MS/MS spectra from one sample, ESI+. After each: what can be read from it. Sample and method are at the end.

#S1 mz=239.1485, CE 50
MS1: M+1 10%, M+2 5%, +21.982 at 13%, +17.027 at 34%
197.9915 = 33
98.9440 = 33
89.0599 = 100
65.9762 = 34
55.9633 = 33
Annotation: Ion formula C10H23O6+; adduct and structure open. Retention time: 14.3 min.

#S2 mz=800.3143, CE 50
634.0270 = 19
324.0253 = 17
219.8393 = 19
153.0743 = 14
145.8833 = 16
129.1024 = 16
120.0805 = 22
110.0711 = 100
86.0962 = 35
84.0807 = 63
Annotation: Small ions: 129.1024 C6H13N2O+, 120.0805 C8H10N+, 110.0711 C5H8N3+, 86.0962 C5H12N+, 84.0807 C5H10N+. Often a marker: 120.0805 (phenylalanine immonium), 110.0711 (histidine immonium), 86.0962 (leucine or isoleucine immonium); isomers are possible. No confident formula. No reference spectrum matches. Retention time: 14.3 min.

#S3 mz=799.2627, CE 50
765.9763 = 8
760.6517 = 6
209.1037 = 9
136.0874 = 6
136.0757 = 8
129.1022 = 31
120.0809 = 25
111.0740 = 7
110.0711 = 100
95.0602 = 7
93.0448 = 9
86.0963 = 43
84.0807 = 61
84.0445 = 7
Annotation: Small ions: 136.0757 C8H10NO+, 129.1022 C6H13N2O+, 120.0809 C8H10N+, 110.0711 C5H8N3+, 95.0602 C5H7N2+, 93.0448 C5H5N2+, 86.0963 C5H12N+, 84.0807 C5H10N+, 84.0445 C4H6NO+. Often a marker: 120.0809 (phenylalanine immonium), 110.0711 (histidine immonium), 86.0963 (leucine or isoleucine immonium); isomers are possible. No confident formula. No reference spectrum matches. The spectrum may be mixed. Retention time: 14.3 min.

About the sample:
MS platform: Thermo Orbitrap Exploris 240
Run type: pooled QC
Sample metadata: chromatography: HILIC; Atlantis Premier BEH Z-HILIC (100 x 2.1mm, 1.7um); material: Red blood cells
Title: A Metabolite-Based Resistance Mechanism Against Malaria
